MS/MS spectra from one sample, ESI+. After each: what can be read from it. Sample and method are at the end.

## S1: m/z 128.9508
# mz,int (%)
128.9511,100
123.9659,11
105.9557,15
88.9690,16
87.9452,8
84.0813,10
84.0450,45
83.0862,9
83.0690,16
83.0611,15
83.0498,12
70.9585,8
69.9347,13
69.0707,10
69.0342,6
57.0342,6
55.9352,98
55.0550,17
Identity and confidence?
Best ion formula, uncertain: C2H3Cl2O2+. A better scan would help confirm this. Much of the strong signal is not assigned to this ion. RT 1.1 min.

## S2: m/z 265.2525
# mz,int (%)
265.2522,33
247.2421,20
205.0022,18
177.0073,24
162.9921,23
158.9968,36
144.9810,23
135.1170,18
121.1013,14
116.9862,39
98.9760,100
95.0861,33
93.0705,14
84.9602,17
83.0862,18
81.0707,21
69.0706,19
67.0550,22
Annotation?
Ion formula C18H33O+; adduct and structure open. Much of the strong signal is not assigned to this ion. RT 1.1 min.

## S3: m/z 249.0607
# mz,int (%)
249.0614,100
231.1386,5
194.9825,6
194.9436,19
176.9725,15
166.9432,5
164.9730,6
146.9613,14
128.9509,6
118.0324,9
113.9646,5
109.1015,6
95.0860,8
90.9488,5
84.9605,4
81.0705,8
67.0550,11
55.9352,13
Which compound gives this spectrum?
Likely iron adduct ion: FeC9H21O2S+. Confidence 0.67. RT 1.1 min.

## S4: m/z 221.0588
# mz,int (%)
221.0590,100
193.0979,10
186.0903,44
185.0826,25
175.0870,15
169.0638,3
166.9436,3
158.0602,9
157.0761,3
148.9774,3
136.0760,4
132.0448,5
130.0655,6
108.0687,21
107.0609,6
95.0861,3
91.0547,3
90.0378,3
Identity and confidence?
Best ion formula, uncertain: C10H10ClN4+. Confidence 0.69. RT 1.2 min.
Peak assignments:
- 221.0590 = precursor
- 186.0903 = C10H10N4+•
- 185.0826 = C10H9N4+ (HCl lost)
- 158.0602 = C8H6N4+•
- 157.0761 = C10H9N2+ (HClN2 lost)
- 130.0655 = C9H8N+ (CH2ClN3 lost)
- 108.0687 = C6H8N2+•
- 107.0609 = C6H7N2+
- 91.0547 = C7H7+

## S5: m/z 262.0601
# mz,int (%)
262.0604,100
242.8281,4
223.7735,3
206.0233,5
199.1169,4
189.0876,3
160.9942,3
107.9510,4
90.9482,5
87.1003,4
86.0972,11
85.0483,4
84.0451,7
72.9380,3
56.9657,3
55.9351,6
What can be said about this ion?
Ion formula C12H14ClNNaO2+; adduct and structure open. This ion alone may not settle the call. RT 1.0 min.

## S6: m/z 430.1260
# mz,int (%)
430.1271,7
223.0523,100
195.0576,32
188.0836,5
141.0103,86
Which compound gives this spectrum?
Formula candidates: C18H25NO9P+ 0.34; C19H25ClNO8+ 0.20; C20H25KNO7+ 0.11. RT 1.2 min.

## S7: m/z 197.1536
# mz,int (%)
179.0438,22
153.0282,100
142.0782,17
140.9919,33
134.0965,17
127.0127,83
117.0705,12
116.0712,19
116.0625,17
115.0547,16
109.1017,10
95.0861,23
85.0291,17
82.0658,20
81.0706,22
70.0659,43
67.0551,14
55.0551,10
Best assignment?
Small ions: 109.1017 C8H13+, 95.0861 C7H11+, 85.0291 C4H5O2+, 81.0706 C6H9+, 67.0551 C5H7+, 55.0551 C4H7+. RT 1.2 min.

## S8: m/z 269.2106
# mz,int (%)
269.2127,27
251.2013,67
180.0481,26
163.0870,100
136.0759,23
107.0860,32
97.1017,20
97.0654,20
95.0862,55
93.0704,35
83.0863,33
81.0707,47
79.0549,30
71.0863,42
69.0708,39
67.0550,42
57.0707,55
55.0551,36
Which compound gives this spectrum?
Ion formula C16H29O3+; adduct and structure open. Confidence 0.97. RT 1.0 min.
Peak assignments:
- 269.2127 = precursor
- 251.2013 = C16H27O2+ (H2O lost)
- 107.0860 = C8H11+
- 97.1017 = C7H13+
- 97.0654 = C6H9O+
- 95.0862 = C7H11+
- 93.0704 = C7H9+
- 83.0863 = C6H11+
- 81.0707 = C6H9+
- 79.0549 = C6H7+
- 71.0863 = C5H11+
- 69.0708 = C5H9+
- 67.0550 = C5H7+
- 57.0707 = C4H9+
- 55.0551 = C4H7+

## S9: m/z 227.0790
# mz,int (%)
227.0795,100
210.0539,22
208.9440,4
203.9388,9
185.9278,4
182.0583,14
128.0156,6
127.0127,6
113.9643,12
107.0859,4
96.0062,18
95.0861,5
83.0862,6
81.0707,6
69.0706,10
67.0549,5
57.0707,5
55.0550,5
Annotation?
[M+Na]+ of C11H12N2O2, probably Tryptophan, NC(Cc1c[nH]c2ccccc12)C(=O)O. Confidence 0.76. RT 1.1 min.
Ranked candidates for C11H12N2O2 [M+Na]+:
- Tryptophan, NC(Cc1c[nH]c2ccccc12)C(=O)O: 0.76
- other: 0.24
Peak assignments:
- 227.0795 = precursor
- 210.0539 = C11H9NNaO2+ (NH3 lost)
- 182.0583 = C10H9NNaO+ (CH3NO lost)
- 107.0859 = C8H11+
- 96.0062 = C2H3NNaO2+
- 95.0861 = C7H11+
- 81.0707 = C6H9+
- 69.0706 = C5H9+
- 67.0549 = C5H7+
- 57.0707 = C4H9+
- 55.0550 = C4H7+

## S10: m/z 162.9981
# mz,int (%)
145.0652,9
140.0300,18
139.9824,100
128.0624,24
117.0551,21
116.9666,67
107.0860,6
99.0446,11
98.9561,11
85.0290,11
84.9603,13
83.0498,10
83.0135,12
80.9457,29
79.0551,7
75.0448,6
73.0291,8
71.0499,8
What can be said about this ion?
Likely inorganic or metal-containing ion. A better scan would help confirm this. Confidence 0.77. RT 1.1 min.

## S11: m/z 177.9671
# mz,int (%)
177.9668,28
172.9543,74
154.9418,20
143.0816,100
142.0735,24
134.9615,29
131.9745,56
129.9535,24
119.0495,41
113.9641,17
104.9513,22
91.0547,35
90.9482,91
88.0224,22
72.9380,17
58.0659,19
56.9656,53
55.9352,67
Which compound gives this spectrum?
Likely inorganic or metal-containing ion. Confidence 0.80. RT 1.1 min.

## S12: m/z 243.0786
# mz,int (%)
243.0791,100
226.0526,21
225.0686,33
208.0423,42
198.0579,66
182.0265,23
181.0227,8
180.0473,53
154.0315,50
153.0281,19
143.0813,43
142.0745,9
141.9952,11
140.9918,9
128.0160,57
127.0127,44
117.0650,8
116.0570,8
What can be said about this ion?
Likely iron adduct ion: FeC9H19N2O2+. Confidence 0.82. RT 1.0 min.

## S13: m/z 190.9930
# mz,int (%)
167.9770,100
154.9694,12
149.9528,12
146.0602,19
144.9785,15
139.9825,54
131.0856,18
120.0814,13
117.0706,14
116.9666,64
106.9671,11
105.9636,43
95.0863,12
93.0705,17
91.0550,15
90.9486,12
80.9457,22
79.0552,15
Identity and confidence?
Likely inorganic or metal-containing ion. Confidence 0.80. RT 1.1 min.

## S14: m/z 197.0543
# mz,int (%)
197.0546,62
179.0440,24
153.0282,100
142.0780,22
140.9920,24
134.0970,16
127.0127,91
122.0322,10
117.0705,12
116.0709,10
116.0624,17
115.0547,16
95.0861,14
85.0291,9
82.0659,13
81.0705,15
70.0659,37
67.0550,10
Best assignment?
Precursor loses H2O to 179.0440, C4H8 to 140.9920. Small ions: 116.0709 C5H10NO2+, 85.0291 C4H5O2+, 70.0659 C4H8N+. Commonly read as 70.0659 (proline immonium), though other structures fit. RT 1.1 min.

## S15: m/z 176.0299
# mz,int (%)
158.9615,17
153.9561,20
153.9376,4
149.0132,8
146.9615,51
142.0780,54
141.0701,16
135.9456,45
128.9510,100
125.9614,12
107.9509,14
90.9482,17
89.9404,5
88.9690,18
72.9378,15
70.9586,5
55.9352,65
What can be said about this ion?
Likely inorganic or metal-containing ion. Confidence 0.80. RT 1.2 min.

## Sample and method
Organism or sample type: Mus musculus
Acquired on: Q Exactive Plus
Study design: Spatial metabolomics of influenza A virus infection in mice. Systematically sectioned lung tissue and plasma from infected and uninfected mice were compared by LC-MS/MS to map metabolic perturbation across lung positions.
Health: influenza
Extract: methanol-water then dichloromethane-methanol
Material: plasma
Treatment: influenza A virus infection
Method: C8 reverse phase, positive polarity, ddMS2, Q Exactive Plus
Latitude and longitude as deposited: 35.19 N, 97.44 W
Study: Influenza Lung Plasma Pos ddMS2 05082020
